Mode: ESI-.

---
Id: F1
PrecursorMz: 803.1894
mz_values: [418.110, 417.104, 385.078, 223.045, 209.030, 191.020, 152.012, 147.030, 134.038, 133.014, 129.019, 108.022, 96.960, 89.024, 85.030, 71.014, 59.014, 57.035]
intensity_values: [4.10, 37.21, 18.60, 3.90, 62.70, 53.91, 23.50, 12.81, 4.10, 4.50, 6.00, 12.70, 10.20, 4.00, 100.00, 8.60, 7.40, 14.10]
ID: Tentative composition C33H39O23-. Collision energy 27.5.

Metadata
Organism listed for the study: Rhynchosia volubilis
MS platform: Q Exactive
Title: Reference metabolome of Rhynchosia volubilis, several tissues, redundant spectra removed
